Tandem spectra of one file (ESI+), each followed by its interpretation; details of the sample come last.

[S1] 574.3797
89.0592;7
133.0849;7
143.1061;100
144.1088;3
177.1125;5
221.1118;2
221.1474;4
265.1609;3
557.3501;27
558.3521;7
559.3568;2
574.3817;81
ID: Tentatively CCCCCC(=O)OCCOCCOCCOCCOCCOCCOCCOCCOCCOCCO (C26H52O12, [M+NH4]+). Likely class: Fatty Acyls. RT 4.3 min.
Structure candidates for C26H52O12 [M+NH4]+, most likely first: CCCCCC(=O)OCCOCCOCCOCCOCCOCCOCCOCCOCCOCCO (70%); CCC(C)(C)C(=O)OCCOCCOCCOCCOCCOCCOCCOCCOCCOCCO (4%); something else (26%)
Fragment ions: 89.0592 C4H9O2+; 143.1061 C8H15O2+; 557.3501 C26H53O12+ loss of NH3; 574.3817 precursor

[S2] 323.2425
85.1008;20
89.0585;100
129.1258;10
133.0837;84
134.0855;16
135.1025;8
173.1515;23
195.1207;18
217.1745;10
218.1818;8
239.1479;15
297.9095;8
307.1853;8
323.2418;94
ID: Likely formula C16H34O6 ([M+H]+, ion C16H35O6+). RT 4.3 min.

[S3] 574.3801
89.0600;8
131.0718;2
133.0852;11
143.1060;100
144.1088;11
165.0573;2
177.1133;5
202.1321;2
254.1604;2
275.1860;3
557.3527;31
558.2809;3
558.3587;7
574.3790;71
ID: Tentatively CCCCCC(=O)OCCOCCOCCOCCOCCOCCOCCOCCOCCOCCO (C26H52O12, [M+NH4]+). Likely class: Fatty Acyls. RT 4.3 min.
Structure candidates for C26H52O12 [M+NH4]+, most likely first: CCCCCC(=O)OCCOCCOCCOCCOCCOCCOCCOCCOCCOCCO (69%); CCC(C)(C)C(=O)OCCOCCOCCOCCOCCOCCOCCOCCOCCOCCO (4%); something else (27%)
Fragment ions: 89.0600 C4H9O2+; 143.1060 C8H15O2+; 557.3527 C26H53O12+ loss of NH3; 574.3790 precursor

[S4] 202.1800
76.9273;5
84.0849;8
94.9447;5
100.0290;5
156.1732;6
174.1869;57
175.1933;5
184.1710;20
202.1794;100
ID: Composition C11H24NO2+; not identified further. This scan alone may not settle the call. RT 4.3 min.

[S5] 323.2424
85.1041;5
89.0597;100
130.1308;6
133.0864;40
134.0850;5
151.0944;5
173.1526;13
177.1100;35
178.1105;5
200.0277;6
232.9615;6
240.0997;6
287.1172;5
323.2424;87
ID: Likely formula C16H34O6 ([M+H]+, ion C16H35O6+). Likely class: Organooxygen compounds. RT 4.3 min.
Structure candidates for C16H34O6 [M+H]+, most likely first: 2-[2-[2-[2-(2-hexoxyethoxy)ethoxy]ethoxy]ethoxy]ethanol, CCCCCCOCCOCCOCCOCCOCCO (19%); something else (81%)
Fragment ions: 89.0597 C4H9O2+; 173.1526 C10H21O2+ loss of C6H14O4; 323.2424 precursor

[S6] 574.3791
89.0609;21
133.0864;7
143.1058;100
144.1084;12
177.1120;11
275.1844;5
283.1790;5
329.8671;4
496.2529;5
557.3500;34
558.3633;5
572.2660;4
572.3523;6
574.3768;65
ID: Tentatively CCCCCC(=O)OCCOCCOCCOCCOCCOCCOCCOCCOCCOCCO (C26H52O12, [M+NH4]+). Likely class: Fatty Acyls. RT 4.3 min.
Structure candidates for C26H52O12 [M+NH4]+, most likely first: CCCCCC(=O)OCCOCCOCCOCCOCCOCCOCCOCCOCCOCCO (66%); CCC(C)(C)C(=O)OCCOCCOCCOCCOCCOCCOCCOCCOCCOCCO (4%); something else (30%)
Fragment ions: 143.1058 C8H15O2+; 275.1844 C14H27O5+; 557.3500 C26H53O12+ loss of NH3; 574.3768 precursor

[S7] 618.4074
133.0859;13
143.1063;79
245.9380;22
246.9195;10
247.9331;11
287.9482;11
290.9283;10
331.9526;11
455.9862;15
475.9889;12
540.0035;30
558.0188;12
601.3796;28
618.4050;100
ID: Likely formula C28H56O13 ([M+NH4]+, ion C28H60NO13+). RT 4.4 min.

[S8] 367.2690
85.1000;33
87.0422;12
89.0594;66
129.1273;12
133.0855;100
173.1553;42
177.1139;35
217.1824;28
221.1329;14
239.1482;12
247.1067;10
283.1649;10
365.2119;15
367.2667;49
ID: Likely formula C18H38O7 ([M+H]+, ion C18H39O7+). RT 4.4 min.
Structure candidates for C18H38O7 [M+H]+, most likely first: CCC(C)CCOCCOCCOCCOCCOCCOCCO (5%); CCC(CC)COCCOCCOCCOCCOCCOCCO (5%); OCCCCCCCCOCCOCCOCCOCCOCCO (4%); something else (86%)
Fragment ions: 85.1000 C6H13+; 89.0594 C4H9O2+; 129.1273 C8H17O+; 239.1482 C10H23O6+ loss of C8H16O; 367.2667 precursor

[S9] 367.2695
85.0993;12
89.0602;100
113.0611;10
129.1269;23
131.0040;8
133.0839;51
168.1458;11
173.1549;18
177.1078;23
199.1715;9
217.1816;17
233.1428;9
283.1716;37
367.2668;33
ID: Composition C18H39O7+; not identified further. This scan alone may not settle the call. RT 4.4 min.

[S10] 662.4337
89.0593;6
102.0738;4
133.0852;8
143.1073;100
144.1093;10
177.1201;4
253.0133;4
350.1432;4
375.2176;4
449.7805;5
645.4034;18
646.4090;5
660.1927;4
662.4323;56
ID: Best ion formula, uncertain: C30H64NO14+. RT 4.4 min.
Fragment ions: 89.0593 C4H9O2+; 143.1073 C8H15O2+; 350.1432 C14H24NO9+; 645.4034 C30H61O14+ loss of NH3; 662.4323 precursor

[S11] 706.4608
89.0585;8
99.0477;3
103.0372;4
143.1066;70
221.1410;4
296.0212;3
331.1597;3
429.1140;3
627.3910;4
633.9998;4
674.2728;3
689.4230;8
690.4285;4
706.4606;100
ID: Best ion formula, uncertain: C32H68NO15+. This scan alone may not settle the call. RT 4.4 min.
Fragment ions: 89.0585 C4H9O2+; 143.1066 C8H15O2+; 627.3910 C30H59O13+ loss of C2H9NO2; 690.4285 C31H64NO15+ loss of CH4; 706.4606 precursor

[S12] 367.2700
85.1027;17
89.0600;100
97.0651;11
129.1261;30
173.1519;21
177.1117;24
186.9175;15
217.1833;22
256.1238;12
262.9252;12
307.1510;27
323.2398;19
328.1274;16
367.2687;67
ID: Best ion formula, uncertain: C18H39O7+. RT 4.4 min.

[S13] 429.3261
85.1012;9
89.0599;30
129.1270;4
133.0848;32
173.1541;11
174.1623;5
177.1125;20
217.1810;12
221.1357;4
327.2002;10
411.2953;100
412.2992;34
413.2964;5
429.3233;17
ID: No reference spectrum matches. No formula scored well. Fragments with one fitting formula: 173.1541 C10H21O2+, 89.0599 C4H9O2+, 85.1012 C6H13+. Commonly read as 89.0599 (polyethylene glycol unit), though other structures fit. RT 4.4 min.

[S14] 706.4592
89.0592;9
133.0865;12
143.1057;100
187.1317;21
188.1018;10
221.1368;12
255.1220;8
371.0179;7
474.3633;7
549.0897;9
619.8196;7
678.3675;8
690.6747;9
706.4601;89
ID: Best ion formula, uncertain: C32H68NO15+. This scan alone may not settle the call. RT 4.4 min.
Fragment ions: 89.0592 C4H9O2+; 143.1057 C8H15O2+; 187.1317 C10H19O3+; 221.1368 C10H21O5+; 255.1220 C13H19O5+; 706.4601 precursor

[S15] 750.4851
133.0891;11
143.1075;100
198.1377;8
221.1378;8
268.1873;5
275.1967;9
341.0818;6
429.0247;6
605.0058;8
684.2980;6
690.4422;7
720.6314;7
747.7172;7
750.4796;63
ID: Best ion formula, uncertain: C34H72NO16+. This scan alone may not settle the call. RT 4.4 min.

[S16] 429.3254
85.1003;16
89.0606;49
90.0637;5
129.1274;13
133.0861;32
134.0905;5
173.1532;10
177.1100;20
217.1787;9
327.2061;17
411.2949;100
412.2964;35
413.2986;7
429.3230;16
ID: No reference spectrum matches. No formula scored well. Fragments with one fitting formula: 129.1274 C8H17O+, 85.1003 C6H13+. RT 4.4 min.

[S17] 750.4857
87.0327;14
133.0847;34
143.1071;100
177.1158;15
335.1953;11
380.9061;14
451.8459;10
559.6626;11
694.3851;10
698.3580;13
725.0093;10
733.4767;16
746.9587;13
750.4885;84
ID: Likely formula C34H68O16 ([M+NH4]+, ion C34H72NO16+). This scan alone may not settle the call. RT 4.4 min.
Structure candidates for C34H68O16 [M+NH4]+, most likely first: CCCCCC(=O)OCCOCCOCCOCCOCCOCCOCCOCCOCCOCCOCCOCCOCCOCCO (in silico) (16%); something else (84%)
Fragment ions: 143.1071 C8H15O2+; 750.4885 precursor

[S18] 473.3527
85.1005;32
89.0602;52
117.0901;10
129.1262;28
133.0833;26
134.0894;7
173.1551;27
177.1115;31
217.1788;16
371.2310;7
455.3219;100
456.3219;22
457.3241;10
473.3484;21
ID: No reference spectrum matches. No formula scored well. Fragments with one fitting formula: 89.0602 C4H9O2+, 85.1005 C6H13+. Commonly read as 89.0602 (polyethylene glycol unit), though other structures fit. RT 4.5 min.

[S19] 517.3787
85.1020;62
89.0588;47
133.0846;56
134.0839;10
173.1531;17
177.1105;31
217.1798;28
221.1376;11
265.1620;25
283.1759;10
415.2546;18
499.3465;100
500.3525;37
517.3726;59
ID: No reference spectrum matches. No formula scored well. Fragments with one fitting formula: 89.0588 C4H9O2+, 85.1020 C6H13+. Commonly read as 89.0588 (polyethylene glycol unit), though other structures fit. RT 4.5 min.

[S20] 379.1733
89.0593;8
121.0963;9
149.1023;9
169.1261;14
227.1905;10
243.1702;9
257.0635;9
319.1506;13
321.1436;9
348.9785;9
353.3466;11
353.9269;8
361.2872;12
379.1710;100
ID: Best ion formula, uncertain: C18H28NaO7+. This scan alone may not settle the call. RT 4.5 min.

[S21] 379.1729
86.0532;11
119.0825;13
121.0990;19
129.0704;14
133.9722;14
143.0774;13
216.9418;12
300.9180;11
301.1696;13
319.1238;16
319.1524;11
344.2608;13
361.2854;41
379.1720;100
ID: Best ion formula, uncertain: C20H27O7+. This scan alone may not settle the call. Much of the strong signal is not assigned to this ion. RT 4.5 min.

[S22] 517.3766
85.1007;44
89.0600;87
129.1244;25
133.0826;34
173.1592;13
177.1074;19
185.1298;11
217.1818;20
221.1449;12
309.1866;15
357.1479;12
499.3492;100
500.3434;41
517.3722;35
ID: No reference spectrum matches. No formula scored well. Fragments with one fitting formula: 89.0600 C4H9O2+, 85.1007 C6H13+. Commonly read as 89.0600 (polyethylene glycol unit), though other structures fit. RT 4.5 min.

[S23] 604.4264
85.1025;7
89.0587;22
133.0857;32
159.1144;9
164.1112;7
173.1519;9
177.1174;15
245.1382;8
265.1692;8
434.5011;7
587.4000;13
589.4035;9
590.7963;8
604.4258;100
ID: Best ion formula, uncertain: C28H62NO12+. RT 4.5 min.

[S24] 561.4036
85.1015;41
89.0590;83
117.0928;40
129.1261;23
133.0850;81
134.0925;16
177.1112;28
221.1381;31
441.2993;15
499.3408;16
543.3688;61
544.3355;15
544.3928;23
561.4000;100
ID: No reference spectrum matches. No formula scored well. Fragments with one fitting formula: 89.0590 C4H9O2+, 85.1015 C6H13+. Commonly read as 89.0590 (polyethylene glycol unit), though other structures fit. RT 4.5 min.

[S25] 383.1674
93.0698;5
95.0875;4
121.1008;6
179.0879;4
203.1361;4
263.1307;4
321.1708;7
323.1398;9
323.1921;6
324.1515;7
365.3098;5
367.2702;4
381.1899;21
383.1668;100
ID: Best ion formula, uncertain: C17H28NaO8+. This scan alone may not settle the call. RT 4.6 min.

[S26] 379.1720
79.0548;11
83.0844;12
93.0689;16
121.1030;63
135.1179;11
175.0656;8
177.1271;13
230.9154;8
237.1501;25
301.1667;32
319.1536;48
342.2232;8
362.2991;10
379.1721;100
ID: Composition C18H28NaO7+; not identified further. This scan alone may not settle the call. RT 4.6 min.

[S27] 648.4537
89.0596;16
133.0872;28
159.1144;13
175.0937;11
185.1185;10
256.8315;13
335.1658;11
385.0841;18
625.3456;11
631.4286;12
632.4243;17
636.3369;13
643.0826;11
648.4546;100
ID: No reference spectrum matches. No formula scored well. Neutral losses: NH3 to 631.4286. Fragments with one fitting formula: 89.0596 C4H9O2+. Commonly read as 89.0596 (polyethylene glycol unit), though other structures fit. RT 4.6 min.

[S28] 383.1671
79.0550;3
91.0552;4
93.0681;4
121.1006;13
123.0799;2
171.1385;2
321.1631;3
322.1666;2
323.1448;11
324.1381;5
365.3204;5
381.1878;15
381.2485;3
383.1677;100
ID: Best ion formula, uncertain: C17H28NaO8+. RT 4.6 min.

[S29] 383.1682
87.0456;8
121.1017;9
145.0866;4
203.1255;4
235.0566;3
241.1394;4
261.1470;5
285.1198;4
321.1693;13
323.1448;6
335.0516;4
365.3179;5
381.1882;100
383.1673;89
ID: Best ion formula, uncertain: C17H28NaO8+. This scan alone may not settle the call. RT 4.6 min.

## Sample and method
Sample origin: Homo sapiens
MS platform: maXis
Study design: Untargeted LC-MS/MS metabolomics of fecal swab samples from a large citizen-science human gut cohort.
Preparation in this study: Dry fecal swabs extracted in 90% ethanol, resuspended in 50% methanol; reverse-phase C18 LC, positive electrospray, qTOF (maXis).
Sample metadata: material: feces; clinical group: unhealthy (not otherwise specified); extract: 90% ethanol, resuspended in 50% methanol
Project: AmericanGut3K dataset
